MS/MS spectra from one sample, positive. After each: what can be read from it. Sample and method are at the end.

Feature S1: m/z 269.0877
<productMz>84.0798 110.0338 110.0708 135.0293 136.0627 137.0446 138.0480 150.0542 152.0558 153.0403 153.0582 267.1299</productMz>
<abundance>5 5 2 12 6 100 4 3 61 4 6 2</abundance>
<ion>"C5H10N+ (C5H3N3O5 lost)" "C4H4N3O+ (C6H9NO4 lost)" "" "C5H3N4O+ (piece *n1cnc2c(=O)nc[nH]c21)" "" "C5H5N4O+ (piece *n1cnc2c(=O)nc[nH]c21)" "" "" "C7H8N2O2+•" "C5H5N4O2+ (C5H8O3 lost)" "" ""</ion>
[M+H]+ of C10H12N4O5, probably Inosine, O=c1nc[nH]c2c1ncn2C1OC(CO)C(O)C1O. Class: Purine nucleosides. (p = 0.80). Eluted at 0.4 min.
Candidates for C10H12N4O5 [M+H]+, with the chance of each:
  Inosine, O=c1nc[nH]c2c1ncn2C1OC(CO)C(O)C1O, p=0.80
  Allopurinol riboside, OCC1OC(n2ncc3c(O)ncnc32)C(O)C1O, p=0.04
  other, p=0.16

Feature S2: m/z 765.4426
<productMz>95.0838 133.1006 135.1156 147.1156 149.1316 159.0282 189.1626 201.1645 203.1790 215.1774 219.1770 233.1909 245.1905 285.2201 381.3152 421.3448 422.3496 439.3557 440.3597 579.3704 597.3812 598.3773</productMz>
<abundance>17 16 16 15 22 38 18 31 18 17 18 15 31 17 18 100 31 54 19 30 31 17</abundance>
<ion>"C7H11+" "C10H13+" "C10H15+" "C11H15+" "C11H17+" "C6H7O5+" "C14H21+" "" "C15H23+" "C16H23+" "" "" "" "C20H29O+" "" "C30H45O+" "" "C30H47O2+" "" "C29H55O11+ (C12H10O2 lost)" "C29H57O12+ (C12H8O lost)" "C36H54O7+•"</ion>
Ion C41H65O13+, likely [M+H]+ of C41H64O13; structure open. (p = 0.75). Eluted at 4.5 min.

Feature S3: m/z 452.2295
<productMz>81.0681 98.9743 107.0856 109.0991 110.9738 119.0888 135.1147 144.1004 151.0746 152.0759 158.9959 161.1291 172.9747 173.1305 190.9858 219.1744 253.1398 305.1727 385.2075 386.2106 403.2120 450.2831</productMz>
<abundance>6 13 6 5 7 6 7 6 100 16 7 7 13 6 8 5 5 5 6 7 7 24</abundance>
Formula candidates: C18H39NNaO8S+ (86% of fragment height). If right, neutral C18H39NO8S, [M+Na]+. If C18H39NNaO8S+: peaks explained: 219.1744 C12H27OS+, 173.1305 C13H17+, 172.9747 C2H5O7S+, 151.0746 C9H11O2+, 144.1004 C7H14NO2+, 135.1147 C10H15+, 119.0888 C6H15S+, 110.9738 CH3O4S+, 107.0856 C8H11+, 98.9743 H3O4S+, 81.0681 C6H9+. Eluted at 4.5 min.

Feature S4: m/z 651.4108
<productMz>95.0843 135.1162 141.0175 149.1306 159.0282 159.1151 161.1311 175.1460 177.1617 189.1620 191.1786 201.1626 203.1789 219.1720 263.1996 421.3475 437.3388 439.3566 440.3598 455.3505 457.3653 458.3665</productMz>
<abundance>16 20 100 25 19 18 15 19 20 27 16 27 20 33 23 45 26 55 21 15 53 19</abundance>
<ion>"C7H11+" "C10H15+" "C6H5O4+" "C11H17+" "C6H7O5+" "C12H15+" "C12H17+" "C13H19+" "C13H21+" "C14H21+" "C14H23+" "C15H21+" "C15H23+" "C15H23O+" "C17H27O2+" "C23H49O6+" "C30H45O2+" "C30H47O2+" "" "C30H47O3+ (C6H12O7 lost)" "C30H49O3+ (C6H10O7 lost)" ""</ion>
Best ion formula, uncertain: C36H59O10+. (p = 0.50). Eluted at 5.1 min.

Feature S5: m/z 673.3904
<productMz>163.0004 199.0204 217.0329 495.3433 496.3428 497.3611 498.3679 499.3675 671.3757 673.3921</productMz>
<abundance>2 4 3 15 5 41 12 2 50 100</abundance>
<ion>"" "C6H8NaO6+" "C8H9O7+" "" "" "" "C32H50O4+•" "" "" "C36H58NaO10+ precursor"</ion>
Best ion formula, uncertain: C36H58NaO10+. (p = 0.72). Eluted at 5.1 min.

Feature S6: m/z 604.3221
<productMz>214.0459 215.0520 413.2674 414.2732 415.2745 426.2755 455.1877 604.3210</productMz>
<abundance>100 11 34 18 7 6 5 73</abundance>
<ion>"C10H9NNaO3+" "" "C26H37O4+ (C8H10NNaO3 lost)" "" "" "" "" "C34H47NNaO7+ precursor"</ion>
Best ion formula, uncertain: C34H47NNaO7+. (p = 0.64). Eluted at 6.1 min.
Candidates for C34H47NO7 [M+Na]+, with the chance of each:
  CC(CCC(=O)O)C1CCC2C3C(O)CC4CC(OC(=O)CC5C(=O)Nc6ccccc65)CCC4(C)C3CC(O)C12C (in silico), p=0.23
  other, p=0.77

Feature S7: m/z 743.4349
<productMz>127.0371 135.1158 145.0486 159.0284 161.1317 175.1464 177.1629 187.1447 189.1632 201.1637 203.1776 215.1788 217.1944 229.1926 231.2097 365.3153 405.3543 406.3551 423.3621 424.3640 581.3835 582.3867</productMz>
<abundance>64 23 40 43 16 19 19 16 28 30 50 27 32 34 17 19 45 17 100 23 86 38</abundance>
<ion>"C6H7O3+" "C10H15+" "C6H9O4+" "C6H7O5+" "C12H17+" "C13H19+" "C13H21+" "" "C14H21+" "C15H21+" "C15H23+" "C16H23+" "C16H25+" "C17H25+" "C17H27+" "C27H41+" "C23H49O5+" "" "" "" "" ""</ion>
Best ion formula, uncertain: C42H63O11+. (p = 0.68). Eluted at 6.1 min.

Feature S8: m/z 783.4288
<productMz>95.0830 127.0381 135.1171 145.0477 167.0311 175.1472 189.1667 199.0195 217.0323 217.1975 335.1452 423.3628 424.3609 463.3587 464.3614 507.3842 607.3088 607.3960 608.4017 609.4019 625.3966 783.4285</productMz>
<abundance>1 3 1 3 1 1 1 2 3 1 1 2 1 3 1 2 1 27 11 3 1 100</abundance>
<ion>"" "C6H7O3+" "" "C6H9O4+" "" "" "" "C6H8NaO6+" "C8H9O7+" "" "" "" "" "C25H51O7+" "" "C27H55O8+" "" "" "" "" "" "C42H64NaO12+ precursor"</ion>
Best ion formula, uncertain: C42H64NaO12+. (p = 0.66). Eluted at 6.1 min.
Candidates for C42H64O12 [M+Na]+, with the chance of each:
  CC1=C(O)C(=O)CC(OC2CC(C)(C)CC3C4=CCC5C6(C)CCC(OC7OC(C(=O)O)C(O)C(O)C7O)C(C)(CO)C6CCC5(C)C4(C)CCC23C)O1, p=0.10
  other, p=0.90

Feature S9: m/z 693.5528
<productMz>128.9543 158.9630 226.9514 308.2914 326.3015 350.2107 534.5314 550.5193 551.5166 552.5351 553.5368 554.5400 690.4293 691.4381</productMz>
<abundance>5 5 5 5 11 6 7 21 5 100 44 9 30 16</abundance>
Likely inorganic or metal-containing ion. (p = 0.80). Eluted at 7.8 min.

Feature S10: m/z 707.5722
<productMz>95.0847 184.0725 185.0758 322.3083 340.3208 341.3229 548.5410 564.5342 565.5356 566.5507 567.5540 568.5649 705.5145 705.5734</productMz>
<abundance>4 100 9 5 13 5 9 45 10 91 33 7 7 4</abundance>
<ion>"" "C5H15NO4P+" "" "C21H40NO+" "C21H42NO2+" "" "" "" "" "" "" "C36H74NO3+ (C2H6NO4P lost)" "" ""</ion>
Best ion formula, uncertain: C38H80N2O7P+. This scan alone may not settle the call. (p = 0.79). Eluted at 8.5 min.

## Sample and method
Organism or sample type: Mus musculus
Acquired on: maXis
Study design: Fecal metabolomics of mice in a study of how CRTAM modulation affects the balance between gut microbiota and the mucosal immune system, at baseline and during enteric Salmonella infection. Fecal samples were collected from individual mice at several days around infection, alongside extraction blanks.
Sex: male
Extract: 50% methanol
Health: healthy
Time: day 15
Material: feces
Method: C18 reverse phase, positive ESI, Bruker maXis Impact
Treatment: Salmonella infection
Title: SEED - Mouse Fecal Samples
Accession: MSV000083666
